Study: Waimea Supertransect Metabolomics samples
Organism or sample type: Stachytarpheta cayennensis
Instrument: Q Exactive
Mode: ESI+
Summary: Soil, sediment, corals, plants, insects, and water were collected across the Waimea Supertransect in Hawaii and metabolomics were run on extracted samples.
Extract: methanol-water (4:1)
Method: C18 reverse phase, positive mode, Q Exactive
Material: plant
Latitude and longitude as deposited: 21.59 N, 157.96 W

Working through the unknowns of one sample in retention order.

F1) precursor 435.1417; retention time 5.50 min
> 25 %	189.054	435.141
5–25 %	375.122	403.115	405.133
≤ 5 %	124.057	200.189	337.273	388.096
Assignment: Ion C23H24NaO7+, likely [M+Na]+ of C23H24O7; structure open. This scan alone may not settle the call. Confidence 0.87.

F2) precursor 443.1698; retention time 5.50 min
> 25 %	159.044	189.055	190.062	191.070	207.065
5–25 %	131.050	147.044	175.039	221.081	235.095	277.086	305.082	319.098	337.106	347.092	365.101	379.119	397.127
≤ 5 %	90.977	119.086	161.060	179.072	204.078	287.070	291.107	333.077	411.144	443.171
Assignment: Ion C24H27O8+, likely [M+H]+ of C24H26O8; structure open. Confidence 0.79.

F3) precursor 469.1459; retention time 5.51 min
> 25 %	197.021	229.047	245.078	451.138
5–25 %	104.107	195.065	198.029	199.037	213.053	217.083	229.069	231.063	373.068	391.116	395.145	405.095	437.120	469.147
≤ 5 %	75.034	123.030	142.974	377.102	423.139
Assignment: Tentative composition C23H26NaO9+. This ion alone may not settle the call. Confidence 0.86.

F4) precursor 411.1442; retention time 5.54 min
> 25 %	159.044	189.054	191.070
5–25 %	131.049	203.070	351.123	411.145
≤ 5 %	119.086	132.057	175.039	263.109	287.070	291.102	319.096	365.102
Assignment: Tentative composition C23H23O7+. This ion alone may not settle the call. Confidence 0.51.

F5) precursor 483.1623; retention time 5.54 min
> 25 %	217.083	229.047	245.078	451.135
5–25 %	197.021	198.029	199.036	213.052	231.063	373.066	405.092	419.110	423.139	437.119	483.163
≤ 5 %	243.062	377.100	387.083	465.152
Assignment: Tentative composition C24H28NaO9+. Confidence 0.62.
Ranked candidates for C24H28O9 [M+Na]+: COC(=O)C=CC1=CC2C(=O)C(OC)(OC)C1C(C(=O)OC)C2c1ccc(OC)c(OC)c1: 0.35; not listed: 0.65

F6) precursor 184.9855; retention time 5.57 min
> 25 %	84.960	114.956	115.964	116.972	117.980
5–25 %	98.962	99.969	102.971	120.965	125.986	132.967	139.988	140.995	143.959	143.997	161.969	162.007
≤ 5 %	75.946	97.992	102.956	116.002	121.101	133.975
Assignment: Likely inorganic or metal-containing ion. Confidence 0.80.

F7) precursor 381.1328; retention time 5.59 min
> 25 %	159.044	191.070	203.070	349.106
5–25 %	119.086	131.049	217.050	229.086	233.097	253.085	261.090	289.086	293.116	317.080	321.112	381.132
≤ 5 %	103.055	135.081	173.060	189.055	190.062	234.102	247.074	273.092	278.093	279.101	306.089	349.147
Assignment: Tentative composition C22H21O6+. Confidence 0.73.

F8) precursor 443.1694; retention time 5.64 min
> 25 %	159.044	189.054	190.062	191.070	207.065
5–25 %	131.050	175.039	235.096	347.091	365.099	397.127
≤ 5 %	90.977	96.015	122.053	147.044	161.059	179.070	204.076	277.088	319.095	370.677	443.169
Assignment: Ion C24H27O8+, likely [M+H]+ of C24H26O8; structure open. Confidence 0.79.

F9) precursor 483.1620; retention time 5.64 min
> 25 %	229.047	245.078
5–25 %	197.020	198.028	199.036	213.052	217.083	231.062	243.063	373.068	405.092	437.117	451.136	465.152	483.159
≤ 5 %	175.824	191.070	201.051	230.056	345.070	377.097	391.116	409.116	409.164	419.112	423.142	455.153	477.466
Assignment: Ion C24H28NaO9+, likely [M+Na]+ of C24H28O9; structure open. This scan alone may not settle the call. Confidence 0.83.

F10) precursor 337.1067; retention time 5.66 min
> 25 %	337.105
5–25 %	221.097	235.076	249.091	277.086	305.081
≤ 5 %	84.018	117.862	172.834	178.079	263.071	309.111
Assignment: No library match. Tentative formulas, best first: C20H17O5+ (64% of fragment height). Precursor loses CO to 309.111, CH4O to 305.081, C2H4O2 to 277.086.

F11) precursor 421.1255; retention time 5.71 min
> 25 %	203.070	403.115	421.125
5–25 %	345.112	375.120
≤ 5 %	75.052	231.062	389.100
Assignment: Ion C22H22NaO7+, likely [M+Na]+ of C22H22O7; structure open. Confidence 0.89.

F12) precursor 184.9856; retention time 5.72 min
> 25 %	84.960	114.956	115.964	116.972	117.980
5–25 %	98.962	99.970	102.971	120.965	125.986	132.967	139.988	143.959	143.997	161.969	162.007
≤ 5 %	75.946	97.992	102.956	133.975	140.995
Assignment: Likely inorganic or metal-containing ion. Confidence 0.80.

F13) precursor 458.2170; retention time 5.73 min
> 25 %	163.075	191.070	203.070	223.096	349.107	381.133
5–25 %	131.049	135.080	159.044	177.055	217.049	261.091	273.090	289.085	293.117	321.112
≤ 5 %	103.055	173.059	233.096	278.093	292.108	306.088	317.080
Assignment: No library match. Tentative formulas, best first: C25H32NO7+ (68% of fragment height). Fragments with one fitting formula: 135.080 C9H11O+.

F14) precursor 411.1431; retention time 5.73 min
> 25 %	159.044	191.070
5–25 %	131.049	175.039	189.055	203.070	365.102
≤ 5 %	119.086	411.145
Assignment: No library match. Tentative formulas, best first: C15H27N2O9S+ (93% of fragment height).

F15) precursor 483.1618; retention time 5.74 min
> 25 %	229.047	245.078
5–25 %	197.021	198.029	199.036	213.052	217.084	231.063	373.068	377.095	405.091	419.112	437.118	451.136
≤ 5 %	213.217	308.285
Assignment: Ion C24H28NaO9+, likely [M+Na]+ of C24H28O9; structure open. This scan alone may not settle the call. Confidence 0.75.

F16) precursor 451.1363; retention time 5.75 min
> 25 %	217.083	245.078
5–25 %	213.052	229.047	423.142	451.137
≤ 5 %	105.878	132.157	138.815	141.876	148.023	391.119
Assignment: Ion C23H24NaO8+, likely [M+Na]+ of C23H24O8; structure open. Confidence 0.87.

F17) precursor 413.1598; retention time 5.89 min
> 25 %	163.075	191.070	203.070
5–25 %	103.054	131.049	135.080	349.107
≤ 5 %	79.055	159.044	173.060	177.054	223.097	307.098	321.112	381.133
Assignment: Tentative composition C23H25O7+. Confidence 0.82.

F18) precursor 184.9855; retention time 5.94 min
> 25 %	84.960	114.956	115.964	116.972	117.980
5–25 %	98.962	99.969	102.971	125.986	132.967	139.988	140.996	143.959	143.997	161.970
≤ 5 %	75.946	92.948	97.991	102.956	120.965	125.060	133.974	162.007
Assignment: Likely inorganic or metal-containing ion. Confidence 0.80.

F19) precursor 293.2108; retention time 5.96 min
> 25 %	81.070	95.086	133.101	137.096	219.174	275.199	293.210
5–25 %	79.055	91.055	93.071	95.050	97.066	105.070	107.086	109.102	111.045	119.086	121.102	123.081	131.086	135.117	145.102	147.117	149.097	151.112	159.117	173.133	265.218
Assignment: The ion is C18H29O3+. Confidence 0.99.
